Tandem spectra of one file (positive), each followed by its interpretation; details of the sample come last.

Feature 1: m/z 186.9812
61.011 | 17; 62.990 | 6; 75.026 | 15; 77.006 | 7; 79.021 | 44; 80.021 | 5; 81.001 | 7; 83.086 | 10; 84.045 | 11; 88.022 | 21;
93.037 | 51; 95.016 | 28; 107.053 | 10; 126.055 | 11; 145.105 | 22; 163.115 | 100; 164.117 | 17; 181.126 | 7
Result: Unassigned. tR 4 s.

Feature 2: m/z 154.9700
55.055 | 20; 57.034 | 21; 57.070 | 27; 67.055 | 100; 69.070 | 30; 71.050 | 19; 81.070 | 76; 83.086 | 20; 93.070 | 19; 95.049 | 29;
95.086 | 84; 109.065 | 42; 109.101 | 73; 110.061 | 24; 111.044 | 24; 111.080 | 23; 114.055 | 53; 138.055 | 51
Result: No annotation. tR 4 s.

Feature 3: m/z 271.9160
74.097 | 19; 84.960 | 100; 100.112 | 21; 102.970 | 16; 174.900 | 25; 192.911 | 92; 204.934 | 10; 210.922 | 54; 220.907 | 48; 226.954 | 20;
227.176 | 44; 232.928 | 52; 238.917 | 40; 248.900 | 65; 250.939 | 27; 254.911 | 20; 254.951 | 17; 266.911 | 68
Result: Reads as inorganic or metal-containing ion. tR 8 s.

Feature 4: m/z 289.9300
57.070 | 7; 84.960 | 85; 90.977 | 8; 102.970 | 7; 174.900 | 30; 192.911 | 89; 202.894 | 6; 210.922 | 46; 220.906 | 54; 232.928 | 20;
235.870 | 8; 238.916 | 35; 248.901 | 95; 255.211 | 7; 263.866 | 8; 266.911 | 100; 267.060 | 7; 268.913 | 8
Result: Reads as inorganic or metal-containing ion. tR 8 s.

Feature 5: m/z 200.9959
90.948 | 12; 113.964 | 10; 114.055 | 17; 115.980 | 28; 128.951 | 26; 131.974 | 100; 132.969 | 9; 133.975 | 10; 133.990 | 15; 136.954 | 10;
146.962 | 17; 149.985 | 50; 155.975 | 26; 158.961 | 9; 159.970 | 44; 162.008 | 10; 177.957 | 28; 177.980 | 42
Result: Reads as inorganic or metal-containing ion. tR 8 s.

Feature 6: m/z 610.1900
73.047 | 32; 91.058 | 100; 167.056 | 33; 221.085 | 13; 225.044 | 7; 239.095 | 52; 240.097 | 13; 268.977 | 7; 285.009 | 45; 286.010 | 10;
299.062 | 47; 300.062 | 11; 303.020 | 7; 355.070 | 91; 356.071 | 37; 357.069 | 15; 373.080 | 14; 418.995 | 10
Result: Reads as siloxane background ion. tR 16 s.

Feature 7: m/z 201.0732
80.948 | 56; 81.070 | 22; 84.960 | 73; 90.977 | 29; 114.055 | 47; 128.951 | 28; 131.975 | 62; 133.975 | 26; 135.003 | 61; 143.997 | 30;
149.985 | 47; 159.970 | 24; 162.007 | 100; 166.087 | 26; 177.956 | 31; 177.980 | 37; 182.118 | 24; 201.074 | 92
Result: Unknown. tR 20 s.

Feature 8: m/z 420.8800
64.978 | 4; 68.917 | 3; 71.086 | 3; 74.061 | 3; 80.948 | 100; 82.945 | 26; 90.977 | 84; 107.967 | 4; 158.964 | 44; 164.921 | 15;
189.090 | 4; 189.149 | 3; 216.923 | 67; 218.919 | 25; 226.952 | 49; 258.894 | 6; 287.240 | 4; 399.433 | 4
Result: Reads as inorganic or metal-containing ion. tR 22 s.

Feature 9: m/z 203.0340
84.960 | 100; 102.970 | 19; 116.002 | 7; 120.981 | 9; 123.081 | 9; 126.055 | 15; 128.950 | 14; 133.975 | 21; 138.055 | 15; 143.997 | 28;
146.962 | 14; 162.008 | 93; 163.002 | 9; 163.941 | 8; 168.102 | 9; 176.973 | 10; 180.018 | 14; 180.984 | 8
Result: No annotation. tR 27 s.

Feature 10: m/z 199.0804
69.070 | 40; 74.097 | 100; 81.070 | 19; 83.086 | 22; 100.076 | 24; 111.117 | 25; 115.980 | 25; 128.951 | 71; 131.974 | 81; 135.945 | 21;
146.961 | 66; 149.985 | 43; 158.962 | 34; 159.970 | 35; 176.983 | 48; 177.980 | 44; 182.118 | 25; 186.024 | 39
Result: Small ions: 111.117 C8H15+, 83.086 C6H11+, 81.070 C6H9+, 69.070 C5H9+. tR 27 s.

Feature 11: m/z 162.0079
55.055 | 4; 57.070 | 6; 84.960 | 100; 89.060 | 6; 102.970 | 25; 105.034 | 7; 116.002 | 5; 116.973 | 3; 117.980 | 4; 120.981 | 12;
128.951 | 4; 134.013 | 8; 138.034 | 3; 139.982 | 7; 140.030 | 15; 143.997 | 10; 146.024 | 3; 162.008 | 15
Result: Reads as inorganic or metal-containing ion. tR 28 s.

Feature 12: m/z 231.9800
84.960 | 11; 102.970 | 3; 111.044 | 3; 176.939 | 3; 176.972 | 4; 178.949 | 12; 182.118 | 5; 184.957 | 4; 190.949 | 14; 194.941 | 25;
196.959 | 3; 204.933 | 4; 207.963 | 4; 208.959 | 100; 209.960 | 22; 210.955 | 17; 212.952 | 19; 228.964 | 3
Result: Reads as inorganic or metal-containing ion. tR 29 s.

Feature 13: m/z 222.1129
74.097 | 8 (C4H12N+ loss of C8H4O3); 113.964 | 3; 135.105 | 4 (C9H13N+•); 141.959 | 2; 149.024 | 6 (C8H5O3+ loss of C4H11N); 155.975 | 7; 159.969 | 4; 162.091 | 5 (C10H12NO+ loss of C2H4O2); 163.099 | 12 (C10H13NO+•); 164.107 | 5 (C10H14NO+ loss of C2H2O2);
177.956 | 4; 191.094 | 2 (C11H13NO2+•); 192.102 | 19 (C11H14NO2+ loss of CH2O); 194.118 | 19 (C11H16NO2+ loss of CO); 195.121 | 3; 199.997 | 4; 200.972 | 6; 222.113 | 100 (C12H16NO3+ (precursor))
Result: Best ion formula, uncertain: C12H16NO3+. tR 29 s.
Structure candidates, most likely first: hydrocotarnine, COc1c2c(cc3c1OCO3)CCN(C)C2 as [M+H]+, p=8%; [2-(1,3-benzodioxol-5-yl)-2-oxoethyl]-trimethylazanium, C[N+](C)(C)CC(=O)c1ccc2c(c1)OCO2 as [M]+, p=5%; something else, p=87%

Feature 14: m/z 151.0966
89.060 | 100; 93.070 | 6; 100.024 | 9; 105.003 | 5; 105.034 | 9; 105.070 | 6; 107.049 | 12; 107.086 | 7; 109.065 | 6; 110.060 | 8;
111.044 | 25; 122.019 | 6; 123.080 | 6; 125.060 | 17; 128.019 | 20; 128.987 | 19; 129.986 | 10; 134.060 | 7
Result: Likely formula C6H14O4 ([M+H]+, ion C6H15O4+). Much of the strong signal is not assigned to this ion. tR 29 s.

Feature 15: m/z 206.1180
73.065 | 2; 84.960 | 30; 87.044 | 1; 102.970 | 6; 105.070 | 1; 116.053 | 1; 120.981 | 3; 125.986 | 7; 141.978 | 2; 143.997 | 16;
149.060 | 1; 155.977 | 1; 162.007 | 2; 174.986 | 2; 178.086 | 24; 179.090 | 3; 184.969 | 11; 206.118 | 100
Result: Likely calcium adduct ion: CaC6H20N3O2+. tR 33 s.

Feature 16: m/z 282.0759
182.060 | 1; 210.055 | 8 (C13H8NO2+ loss of C3H4O2); 210.091 | 4 (C14H12NO+ loss of C2O3); 222.113 | 2; 238.087 | 57 (C15H12NO2+ loss of CO2); 239.090 | 11; 282.076 | 100 (C16H12NO4+ (precursor))
Result: Likely formula C16H11NO4 ([M+H]+, ion C16H12NO4+). tR 33 s.

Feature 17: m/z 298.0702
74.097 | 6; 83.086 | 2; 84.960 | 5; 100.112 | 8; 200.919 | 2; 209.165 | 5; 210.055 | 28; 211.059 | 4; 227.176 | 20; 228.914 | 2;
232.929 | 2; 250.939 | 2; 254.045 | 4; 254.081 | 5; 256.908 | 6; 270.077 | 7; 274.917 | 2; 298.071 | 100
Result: Neutral losses: CO to 270.077, CO2 to 254.081. Small ions: 100.112 C6H14N+, 83.086 C6H11+, 74.097 C4H12N+. tR 35 s.

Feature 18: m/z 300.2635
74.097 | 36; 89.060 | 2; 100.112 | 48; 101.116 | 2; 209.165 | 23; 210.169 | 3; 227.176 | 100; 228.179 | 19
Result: Small ions: 100.112 C6H14N+, 74.097 C4H12N+. Candidate ion formulas, none certain: C16H34N3O2+, score 0.33. tR 36 s.

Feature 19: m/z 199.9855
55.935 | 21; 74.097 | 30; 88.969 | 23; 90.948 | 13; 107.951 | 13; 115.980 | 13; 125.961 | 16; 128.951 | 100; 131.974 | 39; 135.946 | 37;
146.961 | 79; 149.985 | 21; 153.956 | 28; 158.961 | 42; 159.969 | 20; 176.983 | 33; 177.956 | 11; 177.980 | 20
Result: Reads as inorganic or metal-containing ion. tR 40 s.

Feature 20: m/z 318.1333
58.026 | 3; 82.035 | 3; 146.152 | 3; 163.099 | 26 (C10H13NO+•); 272.092 | 51 (C15H14NO4+ loss of C2H6O); 273.095 | 5; 290.102 | 66 (C15H16NO5+ loss of C2H4); 291.106 | 6; 297.056 | 4; 309.020 | 4;
314.875 | 4; 318.134 | 100 (C17H20NO5+ (precursor))
Result: Likely formula C17H19NO5 ([M+H]+, ion C17H20NO5+). tR 44 s.

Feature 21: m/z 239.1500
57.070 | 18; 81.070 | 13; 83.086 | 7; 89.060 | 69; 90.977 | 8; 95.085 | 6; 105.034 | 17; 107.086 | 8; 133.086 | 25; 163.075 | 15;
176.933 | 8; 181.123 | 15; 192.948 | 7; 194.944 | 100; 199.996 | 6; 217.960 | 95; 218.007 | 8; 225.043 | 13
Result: Composition C10H23O6+; not identified further. Much of the strong signal is not assigned to this ion. tR 46 s.

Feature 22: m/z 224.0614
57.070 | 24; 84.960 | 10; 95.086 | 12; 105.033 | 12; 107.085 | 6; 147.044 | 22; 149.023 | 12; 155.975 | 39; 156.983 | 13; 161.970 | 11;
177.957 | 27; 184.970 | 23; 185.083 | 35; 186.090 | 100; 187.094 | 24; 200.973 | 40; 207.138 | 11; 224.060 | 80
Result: No annotation. tR 56 s.

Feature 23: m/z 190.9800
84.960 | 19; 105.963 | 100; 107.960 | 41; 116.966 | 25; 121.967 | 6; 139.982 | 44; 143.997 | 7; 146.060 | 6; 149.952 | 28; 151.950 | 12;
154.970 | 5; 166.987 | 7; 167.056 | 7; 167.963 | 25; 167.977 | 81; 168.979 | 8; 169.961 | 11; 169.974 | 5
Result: Reads as inorganic or metal-containing ion. tR 59 s.

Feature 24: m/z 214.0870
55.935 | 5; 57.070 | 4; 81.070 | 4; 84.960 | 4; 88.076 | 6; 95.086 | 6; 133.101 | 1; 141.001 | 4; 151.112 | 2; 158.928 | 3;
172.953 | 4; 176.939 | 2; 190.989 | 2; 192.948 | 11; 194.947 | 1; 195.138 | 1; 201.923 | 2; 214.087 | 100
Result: Small ions: 88.076 C4H10NO+, 81.070 C6H9+, 57.070 C4H9+. tR 68 s.

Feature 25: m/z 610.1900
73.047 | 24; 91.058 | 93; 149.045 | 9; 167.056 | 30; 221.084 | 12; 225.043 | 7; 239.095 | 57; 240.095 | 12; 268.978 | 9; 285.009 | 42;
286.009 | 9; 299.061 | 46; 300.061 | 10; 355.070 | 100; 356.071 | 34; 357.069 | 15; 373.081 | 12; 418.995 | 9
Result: Reads as siloxane background ion. tR 68 s.

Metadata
MS platform: Q Exactive
Preparation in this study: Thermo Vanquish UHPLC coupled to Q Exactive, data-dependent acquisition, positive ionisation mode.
Method: Q Exactive, Vanquish, DDA, positive mode
Material: standard mix
Run type: standard
Project: cyclic peptide 94NPD2 - positive mode
